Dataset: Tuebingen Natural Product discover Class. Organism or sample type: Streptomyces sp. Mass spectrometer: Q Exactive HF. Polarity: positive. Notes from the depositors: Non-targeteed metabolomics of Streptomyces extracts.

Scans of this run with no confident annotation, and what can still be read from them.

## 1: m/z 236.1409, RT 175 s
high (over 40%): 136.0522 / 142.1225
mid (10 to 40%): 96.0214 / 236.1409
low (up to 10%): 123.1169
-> Fragments with one fitting formula: 142.1225 C8H16NO+, 123.1169 C9H15+.

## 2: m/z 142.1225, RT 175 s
high (over 40%): 86.0969 [C5H12N+ (C3H4O lost)]
mid (10 to 40%): 57.0703 [C4H9+ (C4H7NO lost)] / 58.0657 [C3H8N+ (C5H8O lost)] / 72.9375 / 113.9640 / 124.1125 [C8H14N+ (H2O lost)] / 131.9740 / 142.1223 [C8H16NO+ (precursor)]
low (up to 10%): 54.9283 / 56.9428 / 60.0449 [C2H6NO+ (C6H10 lost)] / 69.0705 [C5H9+ (C3H7NO lost)] / 85.0652 [C5H9O+ (C3H7N lost)] / 86.0604 [C4H8NO+ (C4H8 lost)] / 118.9677
-> Likely formula C8H15NO ([M+H]+, ion C8H16NO+).

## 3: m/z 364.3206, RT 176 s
high (over 40%): 91.0546 [C7H7+] / 364.3207 [C23H42NO2+ (precursor)]
mid (10 to 40%): 58.0658 [C3H8N+] / 74.0967 [C4H12N+] / 254.2472 / 272.2566
low (up to 10%): 82.9445 / 101.1176 / 101.8586 / 165.1655 / 256.2624 / 315.0687 / 322.7122
-> Tentatively benzoxonium chloride, CCCCCCCCCCCC[N+](CCO)(CCO)Cc1ccccc1 or a related isomer (C23H42NO2, [M]+). Class: Benzene and substituted derivatives.
Possible structures for C23H42NO2 [M]+ (probability): benzoxonium chloride, CCCCCCCCCCCC[N+](CCO)(CCO)Cc1ccccc1: 0.57; C[N+](C)(CCCCCCCCCCCCC(O)CO)Cc1ccccc1 (in silico): 0.06; not listed: 0.37

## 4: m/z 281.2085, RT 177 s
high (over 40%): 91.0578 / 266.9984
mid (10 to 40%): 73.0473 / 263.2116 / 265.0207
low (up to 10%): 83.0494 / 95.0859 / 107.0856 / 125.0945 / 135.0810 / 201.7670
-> Reads as siloxane background ion.

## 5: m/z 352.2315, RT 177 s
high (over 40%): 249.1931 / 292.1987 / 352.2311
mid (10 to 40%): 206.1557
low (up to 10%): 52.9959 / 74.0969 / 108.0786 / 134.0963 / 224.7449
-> Fragments with one fitting formula: 134.0963 C9H12N+, 74.0969 C4H12N+.

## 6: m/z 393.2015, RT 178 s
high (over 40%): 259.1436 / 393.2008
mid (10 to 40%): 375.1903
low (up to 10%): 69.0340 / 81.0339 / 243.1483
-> Likely formula C20H28N2O6 ([M+H]+, ion C20H29N2O6+).

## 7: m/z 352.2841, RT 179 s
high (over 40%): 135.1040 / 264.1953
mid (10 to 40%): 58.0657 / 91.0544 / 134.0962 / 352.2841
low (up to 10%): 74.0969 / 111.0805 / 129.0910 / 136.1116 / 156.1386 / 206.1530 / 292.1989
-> Tentative composition C21H38NO3+.

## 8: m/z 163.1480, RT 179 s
high (over 40%): 81.0703 [C6H9+ (C6H10 lost)] / 93.0703 [C7H9+ (C5H10 lost)] / 95.0858 [C7H11+ (C5H8 lost)] / 107.0857 [C8H11+ (C4H8 lost)] / 116.9663 / 139.9820 / 163.1479 [C12H19+ (precursor)]
mid (10 to 40%): 69.0703 [C5H9+ (C7H10 lost)] / 79.0547 [C6H7+ (C6H12 lost)] / 80.9455 / 83.0859 [C6H11+ (C6H8 lost)] / 105.0697 [C8H9+ (C4H10 lost)] / 121.0648 / 121.1012 [C9H13+ (C3H6 lost)] / 135.1170 [C10H15+ (C2H4 lost)]
low (up to 10%): 55.0547 [C4H7+] / 57.0705 [C4H9+] / 67.0546 [C5H7+ (C7H12 lost)] / 91.0546 [C7H7+ (C5H12 lost)] / 98.9558 / 123.0806 / 135.0800
-> Composition C12H19+; not identified further.
